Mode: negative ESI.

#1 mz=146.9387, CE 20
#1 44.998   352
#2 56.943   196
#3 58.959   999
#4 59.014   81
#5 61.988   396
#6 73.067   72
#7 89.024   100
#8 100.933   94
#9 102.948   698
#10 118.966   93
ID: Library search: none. No confident formula. Neutral losses: CO2 to 102.948. RT = 449 s

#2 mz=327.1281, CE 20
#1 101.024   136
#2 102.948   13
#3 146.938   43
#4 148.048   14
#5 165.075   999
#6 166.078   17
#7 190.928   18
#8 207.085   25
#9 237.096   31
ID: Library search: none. No confident formula. Neutral losses: C6H10O5 to 165.075. RT = 449 s

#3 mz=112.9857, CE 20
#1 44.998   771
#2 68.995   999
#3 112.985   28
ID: [M-H]- of C2HF3O2, probably Trifluoroacetic acid, O=C(O)C(F)(F)F. Class: Carboxylic acids and derivatives. RT = 450 s.
Candidates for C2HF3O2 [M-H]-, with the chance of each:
- 0.81 Trifluoroacetic acid, O=C(O)C(F)(F)F
- 0.19 none of these
Annotated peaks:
- 68.995 = CF3- loss of CO2
- 112.985 = C2F3O2- (precursor)

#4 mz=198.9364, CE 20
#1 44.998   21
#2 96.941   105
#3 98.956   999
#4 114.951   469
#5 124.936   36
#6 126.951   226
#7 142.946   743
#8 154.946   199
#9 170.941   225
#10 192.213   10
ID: Reads as inorganic or metal-containing ion. RT = 450 s

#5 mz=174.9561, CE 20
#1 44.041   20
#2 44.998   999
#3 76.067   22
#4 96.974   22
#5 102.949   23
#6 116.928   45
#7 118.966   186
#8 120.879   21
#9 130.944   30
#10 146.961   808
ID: Reads as inorganic or metal-containing ion. RT = 451 s

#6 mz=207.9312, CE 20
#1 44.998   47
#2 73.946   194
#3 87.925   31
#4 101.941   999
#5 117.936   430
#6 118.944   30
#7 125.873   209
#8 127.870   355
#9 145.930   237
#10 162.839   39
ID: Reads as inorganic or metal-containing ion. RT = 451 s

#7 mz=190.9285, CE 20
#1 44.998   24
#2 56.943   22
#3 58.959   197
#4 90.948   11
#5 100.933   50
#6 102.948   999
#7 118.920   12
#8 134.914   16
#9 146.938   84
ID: Reads as inorganic or metal-containing ion. RT = 451 s

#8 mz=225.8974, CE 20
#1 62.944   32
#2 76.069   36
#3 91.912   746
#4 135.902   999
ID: Reads as inorganic or metal-containing ion. RT = 451 s

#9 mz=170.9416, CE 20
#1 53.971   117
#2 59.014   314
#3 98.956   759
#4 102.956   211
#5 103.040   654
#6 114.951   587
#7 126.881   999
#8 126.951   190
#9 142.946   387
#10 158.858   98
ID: Reads as inorganic or metal-containing ion. RT = 452 s

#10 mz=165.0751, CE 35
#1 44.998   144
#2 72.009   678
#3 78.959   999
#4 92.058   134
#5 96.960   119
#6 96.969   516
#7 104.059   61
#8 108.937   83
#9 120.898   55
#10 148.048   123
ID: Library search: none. No confident formula. Neutral losses: NH3 to 148.048. RT = 452 s

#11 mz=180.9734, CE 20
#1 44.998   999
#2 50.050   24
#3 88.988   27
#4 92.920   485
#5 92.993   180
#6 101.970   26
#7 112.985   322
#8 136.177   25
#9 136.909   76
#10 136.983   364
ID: Reads as inorganic or metal-containing ion. RT = 453 s

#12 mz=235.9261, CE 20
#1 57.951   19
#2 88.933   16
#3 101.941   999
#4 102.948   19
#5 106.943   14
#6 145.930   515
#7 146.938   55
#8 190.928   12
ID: Reads as inorganic or metal-containing ion. RT = 453 s

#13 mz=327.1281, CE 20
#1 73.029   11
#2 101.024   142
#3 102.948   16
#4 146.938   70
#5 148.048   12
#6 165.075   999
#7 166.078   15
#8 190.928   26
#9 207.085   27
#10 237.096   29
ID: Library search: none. No confident formula. Neutral losses: C6H10O5 to 165.075. RT = 453 s

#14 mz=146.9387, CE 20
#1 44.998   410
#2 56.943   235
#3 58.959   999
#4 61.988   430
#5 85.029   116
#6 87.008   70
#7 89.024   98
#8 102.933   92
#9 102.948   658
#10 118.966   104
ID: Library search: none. No confident formula. Neutral losses: CO2 to 102.948. RT = 454 s

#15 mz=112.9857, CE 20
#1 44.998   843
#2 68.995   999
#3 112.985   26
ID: [M-H]- of C2HF3O2, probably Trifluoroacetic acid, O=C(O)C(F)(F)F. Class: Carboxylic acids and derivatives. RT = 454 s.
Candidates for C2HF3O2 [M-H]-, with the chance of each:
- 0.81 Trifluoroacetic acid, O=C(O)C(F)(F)F
- 0.19 none of these
Annotated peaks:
- 68.995 = CF3- loss of CO2
- 112.985 = C2F3O2- (precursor)

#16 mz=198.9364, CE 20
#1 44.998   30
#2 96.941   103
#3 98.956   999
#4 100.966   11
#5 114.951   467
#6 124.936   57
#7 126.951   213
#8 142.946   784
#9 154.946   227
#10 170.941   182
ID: Reads as inorganic or metal-containing ion. RT = 454 s

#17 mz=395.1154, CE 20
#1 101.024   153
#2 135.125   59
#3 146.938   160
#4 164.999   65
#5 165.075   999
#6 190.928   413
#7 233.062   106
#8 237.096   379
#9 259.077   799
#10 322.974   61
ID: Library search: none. No confident formula. Neutral losses: C6H10O5 to 233.062. RT = 455 s

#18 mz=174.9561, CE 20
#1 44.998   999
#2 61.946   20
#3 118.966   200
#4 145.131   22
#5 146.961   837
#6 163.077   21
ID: Reads as inorganic or metal-containing ion. RT = 455 s

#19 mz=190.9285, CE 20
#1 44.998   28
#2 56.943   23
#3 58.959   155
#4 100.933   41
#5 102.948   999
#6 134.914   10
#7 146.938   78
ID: Reads as inorganic or metal-containing ion. RT = 456 s

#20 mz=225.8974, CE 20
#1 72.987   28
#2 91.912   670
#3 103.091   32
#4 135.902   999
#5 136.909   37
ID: Reads as inorganic or metal-containing ion. RT = 456 s

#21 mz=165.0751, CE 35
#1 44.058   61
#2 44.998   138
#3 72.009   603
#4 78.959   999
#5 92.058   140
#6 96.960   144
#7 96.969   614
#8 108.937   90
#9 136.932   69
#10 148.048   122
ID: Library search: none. No confident formula. Neutral losses: NH3 to 148.048. RT = 457 s

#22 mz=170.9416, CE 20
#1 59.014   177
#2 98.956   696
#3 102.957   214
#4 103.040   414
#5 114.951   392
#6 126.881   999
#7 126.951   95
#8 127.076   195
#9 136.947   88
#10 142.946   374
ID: Reads as inorganic or metal-containing ion. RT = 457 s

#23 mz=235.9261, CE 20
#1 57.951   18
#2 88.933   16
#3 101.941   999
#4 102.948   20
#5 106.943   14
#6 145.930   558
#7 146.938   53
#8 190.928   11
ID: Reads as inorganic or metal-containing ion. RT = 457 s

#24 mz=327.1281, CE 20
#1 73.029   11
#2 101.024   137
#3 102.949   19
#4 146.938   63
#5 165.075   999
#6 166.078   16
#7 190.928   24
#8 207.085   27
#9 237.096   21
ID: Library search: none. No confident formula. Neutral losses: C6H10O5 to 165.075. RT = 458 s

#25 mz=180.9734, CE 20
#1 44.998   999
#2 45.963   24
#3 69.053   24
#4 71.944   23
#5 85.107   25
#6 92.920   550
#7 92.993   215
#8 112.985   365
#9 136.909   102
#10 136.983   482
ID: Reads as inorganic or metal-containing ion. RT = 458 s

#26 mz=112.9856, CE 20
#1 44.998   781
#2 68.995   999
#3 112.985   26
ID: [M-H]- of C2HF3O2, probably Trifluoroacetic acid, O=C(O)C(F)(F)F. Class: Carboxylic acids and derivatives. RT = 458 s.
Candidates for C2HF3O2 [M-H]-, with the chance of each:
- 0.81 Trifluoroacetic acid, O=C(O)C(F)(F)F
- 0.19 none of these
Annotated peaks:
- 68.995 = CF3- loss of CO2
- 112.985 = C2F3O2- (precursor)

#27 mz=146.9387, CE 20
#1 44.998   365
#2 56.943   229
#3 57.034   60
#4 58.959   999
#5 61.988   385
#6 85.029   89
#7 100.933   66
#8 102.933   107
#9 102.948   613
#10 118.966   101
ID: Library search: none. No confident formula. Neutral losses: CO2 to 102.948. RT = 459 s

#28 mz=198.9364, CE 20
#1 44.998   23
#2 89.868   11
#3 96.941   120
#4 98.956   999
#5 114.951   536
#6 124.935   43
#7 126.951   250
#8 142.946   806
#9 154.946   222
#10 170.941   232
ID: Reads as inorganic or metal-containing ion. RT = 459 s

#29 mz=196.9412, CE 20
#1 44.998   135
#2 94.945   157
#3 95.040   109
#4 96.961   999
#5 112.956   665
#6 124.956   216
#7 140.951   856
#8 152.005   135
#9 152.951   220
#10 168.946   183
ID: Reads as inorganic or metal-containing ion. RT = 459 s

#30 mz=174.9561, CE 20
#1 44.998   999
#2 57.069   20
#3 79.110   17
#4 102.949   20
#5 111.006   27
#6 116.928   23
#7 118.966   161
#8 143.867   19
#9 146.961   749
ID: Reads as inorganic or metal-containing ion. RT = 459 s

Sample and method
Sample origin: Homo sapiens
Acquired on: Thermo Orbitrap Fusion Lumos Tribrid
Preparation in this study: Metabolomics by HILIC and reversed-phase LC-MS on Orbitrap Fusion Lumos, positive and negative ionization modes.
Material: CAR-T cells
Treatment: untreated control
Health: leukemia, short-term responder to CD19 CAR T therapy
Method: reversed-phase negative mode
Sample metadata: outcome: Short term responders
Project: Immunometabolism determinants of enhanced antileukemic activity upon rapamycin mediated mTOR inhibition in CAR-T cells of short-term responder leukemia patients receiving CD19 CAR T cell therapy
